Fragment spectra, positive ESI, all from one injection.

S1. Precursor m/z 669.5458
89.0593(3),
102.0636(5),
117.0872(7),
133.0822(12),
146.0921(5) (C8H13NNa+),
175.1287(4),
346.2642(100),
347.2672(39),
348.2746(4),
391.3235(7) (C22H44N2NaO2+)
Interpretation: Tentative composition C40H74N2NaO4+. Confidence 0.88. It comes off at 7.1 min.

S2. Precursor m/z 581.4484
158.9607(4),
299.1921(28),
300.2000(5),
303.2269(4),
304.2577(100),
305.2627(14),
327.2241(56) (C20H32NaO2+),
328.2289(10),
579.3166(4),
581.4491(18) (C36H62NaO4+ (precursor))
Interpretation: Tentative composition C36H62NaO4+. This scan alone may not settle the call. Confidence 0.73. It comes off at 10.8 min.
Ranked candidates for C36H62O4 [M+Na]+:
  CCCCCC=CCC=CCC=CCC=CCCCC(=O)OC(CCCCCCCCCCCCC)CC(=O)O (0.05)
  CCCCCC=CCC=CCC=CCC=CCCCC(=O)OC(CCCCCCCCCCCCCC)C(=O)O (0.05)
  CCCCCC=CCC=CCC=CCC=CCCCC(=O)OC(CCCCCCCC)CCCCCCC(=O)O (0.04)
  CCCCCC=CCC=CCC=CCC=CCCCC(=O)OC(CCCCCCCCC)CCCCCC(=O)O (0.03)
  CCCCCC=CCC=CCC=CCC=CCCCC(=O)OC(CCCCC)CCCCCCCCCC(=O)O (0.03)
  something else (0.80)

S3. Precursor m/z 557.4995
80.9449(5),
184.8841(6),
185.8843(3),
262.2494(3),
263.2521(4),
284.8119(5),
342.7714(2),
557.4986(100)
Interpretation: The ion is C34H66N2NaO2+. This ion alone may not settle the call. It comes off at 9.8 min.

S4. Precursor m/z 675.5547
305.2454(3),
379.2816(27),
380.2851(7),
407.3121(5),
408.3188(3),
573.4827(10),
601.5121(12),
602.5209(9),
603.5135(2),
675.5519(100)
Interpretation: Formula candidates: C42H75O6+ 0.20. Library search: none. It comes off at 11.8 min.

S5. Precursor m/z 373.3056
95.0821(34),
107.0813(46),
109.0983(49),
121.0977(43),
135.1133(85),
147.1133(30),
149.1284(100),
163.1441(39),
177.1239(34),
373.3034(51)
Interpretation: Tentative composition C25H41O2+. The call may need more than this one scan. Much of the strong signal is not assigned to this ion. It comes off at 7.9 min.

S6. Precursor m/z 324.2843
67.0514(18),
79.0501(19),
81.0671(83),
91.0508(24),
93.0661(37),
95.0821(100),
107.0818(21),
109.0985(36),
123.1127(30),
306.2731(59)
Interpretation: Tentative composition C20H38NO2+. This scan alone may not settle the call. Much of the strong signal is not assigned to this ion. It comes off at 7.1 min.

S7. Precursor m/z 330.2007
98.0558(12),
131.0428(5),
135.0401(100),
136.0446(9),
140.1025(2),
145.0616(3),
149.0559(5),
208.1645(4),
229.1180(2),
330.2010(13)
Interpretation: Tentative composition C20H28NO3+. This scan alone may not settle the call. Much of the strong signal is not assigned to this ion. It comes off at 6.4 min.

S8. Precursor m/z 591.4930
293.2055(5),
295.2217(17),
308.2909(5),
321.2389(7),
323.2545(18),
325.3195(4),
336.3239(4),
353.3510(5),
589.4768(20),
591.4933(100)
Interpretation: The ion is C35H68NaO5+. This scan alone may not settle the call. It comes off at 10.4 min.

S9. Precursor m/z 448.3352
103.0516(6) (C8H7+),
120.0767(100),
121.0783(9),
166.0815(50),
167.0831(6),
344.0432(13),
346.0430(10),
362.0558(11),
430.1133(18),
432.1149(6)
Interpretation: Tentative composition C27H46NO4+. Likely class: Carboxylic acids and derivatives. This scan alone may not settle the call. Confidence 0.85. It comes off at 7.2 min.

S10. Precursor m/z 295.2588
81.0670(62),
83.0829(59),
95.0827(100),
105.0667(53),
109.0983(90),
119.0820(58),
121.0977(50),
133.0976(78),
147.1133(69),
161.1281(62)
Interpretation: The ion is C19H35O2+. This scan alone may not settle the call. Much of the strong signal is not assigned to this ion. It comes off at 7.6 min.

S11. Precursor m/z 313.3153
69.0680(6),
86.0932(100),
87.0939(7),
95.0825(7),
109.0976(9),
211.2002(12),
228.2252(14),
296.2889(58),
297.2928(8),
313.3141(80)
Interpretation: Precursor loses NH3 to 296.2889. By mass alone: 69.0680 C5H9+. Formula: undetermined. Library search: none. It comes off at 5.8 min.

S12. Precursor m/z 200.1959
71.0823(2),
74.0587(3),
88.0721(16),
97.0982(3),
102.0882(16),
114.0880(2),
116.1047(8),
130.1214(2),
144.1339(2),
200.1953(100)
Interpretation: Precursor loses C4H8 to 144.1339. Formula: undetermined. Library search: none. It comes off at 6.1 min.

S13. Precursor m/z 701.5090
327.2246(4) (C20H32NaO2+),
419.2499(100),
420.2534(26),
645.3657(4),
646.3604(2),
701.5068(19) (C44H70NaO5+ (precursor))
Interpretation: Tentative composition C44H70NaO5+. This ion alone may not settle the call. Confidence 0.85. It comes off at 10.5 min.

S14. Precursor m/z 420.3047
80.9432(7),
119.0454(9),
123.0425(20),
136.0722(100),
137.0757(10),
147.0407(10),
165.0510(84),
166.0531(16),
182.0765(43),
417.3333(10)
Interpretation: Tentative composition C25H42NO4+. This scan alone may not settle the call. Much of the strong signal is not assigned to this ion. It comes off at 7.4 min.

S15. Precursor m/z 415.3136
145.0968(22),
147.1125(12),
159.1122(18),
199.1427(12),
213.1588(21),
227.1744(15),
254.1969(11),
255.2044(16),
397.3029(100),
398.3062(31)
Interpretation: Tentative composition C27H43O3+. May be an in-source fragment. Much of the strong signal is not assigned to this ion. It comes off at 6.0 min.

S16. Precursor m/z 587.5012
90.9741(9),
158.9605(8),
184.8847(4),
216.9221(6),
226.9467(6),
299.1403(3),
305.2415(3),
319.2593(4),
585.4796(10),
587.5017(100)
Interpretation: Tentative composition C36H68NaO4+. This scan alone may not settle the call. It comes off at 12.1 min.

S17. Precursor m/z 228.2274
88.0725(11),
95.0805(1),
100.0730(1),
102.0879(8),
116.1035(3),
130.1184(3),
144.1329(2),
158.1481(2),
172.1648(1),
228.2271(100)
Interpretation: Precursor loses C4H8 to 172.1648. Formula: undetermined. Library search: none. It comes off at 6.9 min.

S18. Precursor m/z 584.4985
299.1935(24) (C18H28NaO2+),
300.1981(7),
304.2583(36),
305.2612(5),
327.2235(18) (C20H32NaO2+),
328.2306(4),
581.3665(3),
581.4471(6),
582.4493(7),
584.4984(100) (C36H67NNaO3+ (precursor))
Interpretation: Tentative composition C36H67NNaO3+. This ion alone may not settle the call. Confidence 0.72. It comes off at 10.8 min.

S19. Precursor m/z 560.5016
111.0766(1),
111.1182(1),
121.0981(1),
158.9606(2),
247.2385(2) (C18H31+),
265.2481(2) (C18H33O+),
282.2753(8) (C18H36NO+),
304.2592(32) (C20H34NO+),
305.2637(6),
560.5044(100) (C36H66NO3+ (precursor))
Interpretation: Likely formula C36H65NO3 ([M+H]+, ion C36H66NO3+). Confidence 0.85. It comes off at 11.5 min.
Ranked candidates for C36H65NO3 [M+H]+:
  CCC=CCC=CCC=CCCCCCCCC(=O)NCCOC(=O)CCCCCCCCCCCCCCC (in silico) (0.14)
  CCC=CCC=CCC=CCCCCCCCC(=O)OCCNC(=O)CCCCCCCCCCCCCCC (in silico) (0.07)
  something else (0.79)

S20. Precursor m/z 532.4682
80.9460(5),
90.9741(6),
158.9610(5),
226.9488(3),
276.2281(3),
282.2790(4) (C18H36NO+),
304.2587(54) (C18H35NNaO+),
305.2574(9),
532.4669(100) (C32H63NNaO3+ (precursor))
Interpretation: Tentative composition C32H63NNaO3+. Likely class: Fatty Acyls. This ion alone may not settle the call. Confidence 0.73. It comes off at 10.7 min.

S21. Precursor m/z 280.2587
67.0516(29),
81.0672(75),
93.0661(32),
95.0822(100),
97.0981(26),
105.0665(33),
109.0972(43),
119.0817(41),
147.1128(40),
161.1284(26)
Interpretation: Tentative composition C18H34NO+. This scan alone may not settle the call. Much of the strong signal is not assigned to this ion. It comes off at 7.4 min.

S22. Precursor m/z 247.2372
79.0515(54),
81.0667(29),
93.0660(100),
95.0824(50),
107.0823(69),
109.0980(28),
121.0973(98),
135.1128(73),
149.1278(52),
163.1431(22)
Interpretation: Formula: undetermined. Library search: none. It comes off at 7.0 min.

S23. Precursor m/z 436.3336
154.0771(5),
284.2831(3),
304.2599(6) (C18H35NNaO+ (C6H12O3 lost)),
323.2501(15) (C18H36NaO3+ (C6H11NO lost)),
420.3787(4),
436.3336(100) (C24H47NNaO4+ (precursor))
Interpretation: Tentative composition C24H47NNaO4+. This ion alone may not settle the call. Confidence 0.67. It comes off at 7.1 min.

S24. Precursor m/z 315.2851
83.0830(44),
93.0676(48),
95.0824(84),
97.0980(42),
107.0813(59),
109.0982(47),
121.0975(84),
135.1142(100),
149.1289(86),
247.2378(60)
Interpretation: Formula: undetermined. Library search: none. It comes off at 8.0 min.

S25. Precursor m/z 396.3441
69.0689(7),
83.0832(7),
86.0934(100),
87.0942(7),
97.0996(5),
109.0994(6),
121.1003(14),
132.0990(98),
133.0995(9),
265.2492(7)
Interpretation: The ion is C24H46NO3+. This scan alone may not settle the call. Much of the strong signal is not assigned to this ion. It comes off at 8.3 min.

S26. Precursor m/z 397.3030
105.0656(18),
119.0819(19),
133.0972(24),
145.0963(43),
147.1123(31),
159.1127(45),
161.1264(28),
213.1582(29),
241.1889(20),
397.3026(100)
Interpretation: The ion is C27H41O2+. This scan alone may not settle the call. Much of the strong signal is not assigned to this ion. It comes off at 6.0 min.

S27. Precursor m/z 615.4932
216.9174(4),
301.2071(7),
317.2064(6),
319.2203(17) (C18H32NaO3+),
320.2314(6),
321.2424(8) (C20H33O3+),
323.2534(10),
612.5438(7),
613.4813(18),
615.4924(100) (C37H68NaO5+ (precursor))
Interpretation: Tentative composition C37H68NaO5+. Confidence 0.54. It comes off at 10.3 min.
Ranked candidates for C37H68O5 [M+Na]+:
  CCCCCCC(O)CC=CCCCCCCCC(=O)OC(CC=CCCCCCCCC(=O)OC)CCCCCC (0.07)
  12-[(Z)-12-methoxyoctadec-9-enoyl]oxyoctadec-9-enoic acid, CCCCCCC(CC=CCCCCCCCC(=O)OC(CC=CCCCCCCCC(=O)O)CCCCCC)OC (0.03)
  something else (0.90)

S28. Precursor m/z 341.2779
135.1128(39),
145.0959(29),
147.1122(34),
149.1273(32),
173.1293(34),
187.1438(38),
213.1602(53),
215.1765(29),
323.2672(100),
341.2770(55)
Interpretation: Tentative composition C24H37O+. This scan alone may not settle the call. Much of the strong signal is not assigned to this ion. It comes off at 6.8 min.

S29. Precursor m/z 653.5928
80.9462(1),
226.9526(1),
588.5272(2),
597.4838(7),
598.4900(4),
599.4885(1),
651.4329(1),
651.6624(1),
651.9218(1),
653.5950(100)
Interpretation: The ion is C41H78N2NaO2+. This ion alone may not settle the call. It comes off at 11.3 min.

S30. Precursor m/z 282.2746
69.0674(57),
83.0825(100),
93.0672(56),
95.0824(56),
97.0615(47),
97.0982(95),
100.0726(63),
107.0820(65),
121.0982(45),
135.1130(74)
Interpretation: Tentative composition C18H36NO+. This scan alone may not settle the call. Much of the strong signal is not assigned to this ion. It comes off at 7.8 min.

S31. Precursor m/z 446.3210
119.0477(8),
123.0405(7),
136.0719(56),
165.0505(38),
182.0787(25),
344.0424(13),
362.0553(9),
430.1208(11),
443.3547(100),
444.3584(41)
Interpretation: Tentative composition C27H44NO4+. Much of the strong signal is not assigned to this ion. It comes off at 7.6 min.

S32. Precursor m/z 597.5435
135.1138(20),
149.1301(20) (C11H17+),
163.1454(16) (C12H19+),
177.1606(18) (C13H21+),
247.2390(78) (C18H31+),
265.2497(100) (C18H33O+),
266.2522(22),
283.2592(23) (C18H35O2+),
297.2758(27) (C19H37O2+),
595.4673(17)
Interpretation: Likely formula C37H72O5 ([M+H]+, ion C37H73O5+). Likely class: Fatty Acyls. Confidence 0.85. It comes off at 10.9 min.
Ranked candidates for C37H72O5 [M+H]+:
  (18-methoxy-18-oxooctadecan-7-yl) 12-hydroxyoctadecanoate, CCCCCCC(O)CCCCCCCCCCC(=O)OC(CCCCCC)CCCCCCCCCCC(=O)OC (0.26)
  something else (0.74)

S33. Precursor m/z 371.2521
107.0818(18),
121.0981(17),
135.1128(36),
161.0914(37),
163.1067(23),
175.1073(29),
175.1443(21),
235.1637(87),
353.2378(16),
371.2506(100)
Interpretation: Precursor loses H2O to 353.2378. Formula candidates: C19H35N2O5+ 0.76. If right, neutral C19H34N2O5, [M+H]+. Under C19H35N2O5+: fragments: 353.2378 C19H33N2O4+, 235.1637 C10H23N2O4+, 175.1443 C8H19N2O2+, 175.1073 C7H15N2O3+, 163.1067 C6H15N2O3+, 161.0914 C6H13N2O3+, 135.1128 C5H15N2O2+, 107.0818 C3H11N2O2+. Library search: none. It comes off at 6.4 min.

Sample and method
Organism: Homo sapiens
MS platform: maXis
Preparation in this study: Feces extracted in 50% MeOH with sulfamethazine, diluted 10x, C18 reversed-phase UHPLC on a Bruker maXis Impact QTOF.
Sample: method: C18 RP-UHPLC, Bruker maXis Impact; extract: 50% methanol; treatment: no buffer; material: feces; clinical group: HIV infection with opioid and methamphetamine addiction
Dataset: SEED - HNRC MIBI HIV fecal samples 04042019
Tags: CMI, SEED, HIV, fecal, Human
MassIVE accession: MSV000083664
